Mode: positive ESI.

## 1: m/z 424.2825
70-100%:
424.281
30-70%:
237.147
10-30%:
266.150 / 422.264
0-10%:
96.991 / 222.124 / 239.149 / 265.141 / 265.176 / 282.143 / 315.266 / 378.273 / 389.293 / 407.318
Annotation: Ranked ion formulas (unconfirmed): C20H43NO6P+ (score 0.32, explains 67%). It comes off at 174 s.

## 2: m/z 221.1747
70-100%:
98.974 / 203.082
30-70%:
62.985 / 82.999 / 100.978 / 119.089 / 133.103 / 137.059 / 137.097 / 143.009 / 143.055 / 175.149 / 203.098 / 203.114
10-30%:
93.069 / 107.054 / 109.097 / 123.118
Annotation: Unknown. It comes off at 176 s.

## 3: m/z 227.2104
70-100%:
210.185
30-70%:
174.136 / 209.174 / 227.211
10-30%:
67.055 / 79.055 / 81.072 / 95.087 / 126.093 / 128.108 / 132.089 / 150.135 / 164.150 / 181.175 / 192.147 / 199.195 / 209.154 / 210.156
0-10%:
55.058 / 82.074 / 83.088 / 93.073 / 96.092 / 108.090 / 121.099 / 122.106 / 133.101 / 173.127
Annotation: Ion C13H27N2O+, likely [M+H]+ of C13H26N2O; structure open. It comes off at 176 s.

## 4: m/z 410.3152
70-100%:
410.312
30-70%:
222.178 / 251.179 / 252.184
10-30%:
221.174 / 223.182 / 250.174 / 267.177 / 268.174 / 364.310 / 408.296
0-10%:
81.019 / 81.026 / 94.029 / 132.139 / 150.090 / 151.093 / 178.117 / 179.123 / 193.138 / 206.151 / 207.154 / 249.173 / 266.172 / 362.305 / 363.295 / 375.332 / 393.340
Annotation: Losses from the precursor: CH2O2 to 364.310. Small ions: 132.139 C7H18NO+. It comes off at 177 s.

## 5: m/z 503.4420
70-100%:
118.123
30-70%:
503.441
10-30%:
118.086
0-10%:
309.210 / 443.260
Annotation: Small ions: 118.123 C6H16NO+, 118.086 C5H12NO2+. It comes off at 178 s.

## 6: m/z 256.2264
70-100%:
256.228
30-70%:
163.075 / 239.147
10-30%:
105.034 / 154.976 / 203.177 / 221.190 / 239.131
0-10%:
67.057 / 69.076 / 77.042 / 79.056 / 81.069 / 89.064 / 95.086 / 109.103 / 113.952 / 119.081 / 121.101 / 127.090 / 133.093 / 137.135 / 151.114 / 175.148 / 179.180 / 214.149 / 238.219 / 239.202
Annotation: Tentative composition C15H30NO2+. It comes off at 189 s.

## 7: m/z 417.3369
70-100%:
399.323 [C27H43O2+ loss of H2O] / 417.333 [C27H45O3+ (precursor)]
30-70%:
353.322 [C26H41+ loss of CH2O2 + H2O]
10-30%:
95.085 [C7H11+] / 227.165 [C13H23O3+] / 228.194 / 357.201 / 381.312 [C27H41O+ loss of 2 H2O] / 399.055 / 400.247 / 400.293 / 400.342
0-10%:
59.062 / 131.089 / 175.150
Annotation: Tentative composition C27H45O3+. It comes off at 190 s.
Possible structures for C27H44O3 [M+H]+ (probability): 7-keto-25-hydroxycholesterol, CC(CCCC(C)(C)O)C1CCC2C3C(=O)C=C4CC(O)CCC4(C)C3CCC12C: 13%; (5alpha)-3-oxocholestan-26-oic acid, CC(CCCC(C)C1CCC2C3CCC4CC(=O)CCC4(C)C3CCC12C)C(=O)O: 5%; 2,22,25-trideoxyecdysone, CC(C)CCCC(C)C1CCC2(O)C3=CC(=O)C4CC(O)CCC4(C)C3CCC12C: 4%; other: 78%

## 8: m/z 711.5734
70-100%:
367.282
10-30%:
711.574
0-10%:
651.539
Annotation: Probably MG 17:0, C20H40O4, as [2M+Na]+. Another ion of the same compound would help confirm this. It comes off at 191 s.

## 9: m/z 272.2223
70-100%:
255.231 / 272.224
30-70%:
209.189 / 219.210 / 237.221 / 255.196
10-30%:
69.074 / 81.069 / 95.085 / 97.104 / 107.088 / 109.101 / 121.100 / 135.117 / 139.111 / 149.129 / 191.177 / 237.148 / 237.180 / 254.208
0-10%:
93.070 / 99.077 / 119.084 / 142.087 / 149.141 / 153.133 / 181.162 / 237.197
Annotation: Tentative composition C15H30NO3+. It comes off at 191 s.

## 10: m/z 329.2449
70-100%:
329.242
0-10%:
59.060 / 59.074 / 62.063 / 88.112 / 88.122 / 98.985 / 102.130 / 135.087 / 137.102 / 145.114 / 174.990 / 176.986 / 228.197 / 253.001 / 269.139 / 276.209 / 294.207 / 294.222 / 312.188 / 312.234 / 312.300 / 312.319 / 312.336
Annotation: Losses from the precursor: H2O + NH3 to 294.207. Small ions: 88.112 C5H14N+, 59.060 C2H7N2+. It comes off at 192 s.

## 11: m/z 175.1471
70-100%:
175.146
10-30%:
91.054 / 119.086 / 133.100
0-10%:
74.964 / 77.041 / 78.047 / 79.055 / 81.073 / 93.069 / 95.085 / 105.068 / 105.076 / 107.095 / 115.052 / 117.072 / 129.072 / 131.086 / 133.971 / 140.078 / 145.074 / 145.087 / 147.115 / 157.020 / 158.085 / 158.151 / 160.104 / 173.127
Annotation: Losses from the precursor: C2H4 to 147.115, C3H6 to 133.100, C4H8 to 119.086. Ranked ion formulas (unconfirmed): C13H19+ (score 0.58, explains 44%). If C13H19+: fragments: 133.100 C10H13+, 131.086 C10H11+, 119.086 C9H11+, 95.085 C7H11+, 93.069 C7H9+, 91.054 C7H7+, 79.055 C6H7+. It comes off at 194 s.

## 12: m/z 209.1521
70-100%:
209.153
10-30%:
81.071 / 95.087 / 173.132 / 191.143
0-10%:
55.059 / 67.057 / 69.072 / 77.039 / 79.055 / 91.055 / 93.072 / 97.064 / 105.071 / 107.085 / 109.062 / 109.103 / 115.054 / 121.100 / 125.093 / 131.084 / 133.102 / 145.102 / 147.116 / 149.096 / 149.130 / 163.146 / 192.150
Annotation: Composition C13H21O2+; not identified further. A better scan would help confirm this. It comes off at 194 s.

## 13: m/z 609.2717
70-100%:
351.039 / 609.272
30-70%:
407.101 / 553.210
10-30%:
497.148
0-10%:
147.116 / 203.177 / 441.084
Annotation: Losses from the precursor: C4H8 to 553.210. Ranked ion formulas (unconfirmed): C27H45O15+ (score 0.33, explains 89%). It comes off at 197 s.

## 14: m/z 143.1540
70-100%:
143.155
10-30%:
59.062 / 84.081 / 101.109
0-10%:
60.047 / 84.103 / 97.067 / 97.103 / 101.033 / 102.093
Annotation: Tentative composition C8H19N2+. Another ion of the same compound would help confirm this. It comes off at 207 s.

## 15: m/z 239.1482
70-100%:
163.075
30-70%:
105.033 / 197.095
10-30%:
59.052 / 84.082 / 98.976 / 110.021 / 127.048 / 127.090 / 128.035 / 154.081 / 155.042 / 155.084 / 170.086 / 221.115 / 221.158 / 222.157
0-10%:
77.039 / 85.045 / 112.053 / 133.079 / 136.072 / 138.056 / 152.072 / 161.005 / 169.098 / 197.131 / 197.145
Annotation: Small ions: 77.039 C6H5+. It comes off at 208 s.

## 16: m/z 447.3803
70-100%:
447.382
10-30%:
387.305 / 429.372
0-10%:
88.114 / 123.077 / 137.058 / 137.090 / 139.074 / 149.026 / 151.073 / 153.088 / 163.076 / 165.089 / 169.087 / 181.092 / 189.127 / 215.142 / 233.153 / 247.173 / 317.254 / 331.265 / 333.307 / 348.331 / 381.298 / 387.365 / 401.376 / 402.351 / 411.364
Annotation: Ion C29H51O3+, likely [M+H]+ of C29H50O3; structure open. It comes off at 216 s.

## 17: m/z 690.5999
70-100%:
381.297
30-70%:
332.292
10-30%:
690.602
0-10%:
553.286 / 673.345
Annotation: Tentative composition C41H81NNaO5+. Another ion of the same compound would help confirm this. It comes off at 217 s.

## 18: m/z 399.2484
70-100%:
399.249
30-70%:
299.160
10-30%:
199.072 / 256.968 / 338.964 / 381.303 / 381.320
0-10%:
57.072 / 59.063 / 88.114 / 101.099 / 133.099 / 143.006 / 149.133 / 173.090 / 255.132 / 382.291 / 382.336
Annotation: [M+H]+ of C18H39O7P: Tri(butoxyethyl)phosphate, CCCCOCCOP(=O)(OCCOCCCC)OCCOCCCC, or an isomer much like it. It comes off at 229 s.

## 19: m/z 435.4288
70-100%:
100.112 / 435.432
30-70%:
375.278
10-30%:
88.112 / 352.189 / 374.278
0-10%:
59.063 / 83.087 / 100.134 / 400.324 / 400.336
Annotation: Small ions: 100.112 C6H14N+, 88.112 C5H14N+. It comes off at 229 s.

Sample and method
Species: Homo sapiens
Genotype: ACADM knockdown (shACADM6)
Material: cultured cells
Strain: GSC 8-11
Study: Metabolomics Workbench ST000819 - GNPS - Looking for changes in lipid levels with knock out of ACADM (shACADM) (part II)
Tags: Metabolomics Workbench, ST000819, MS analysis
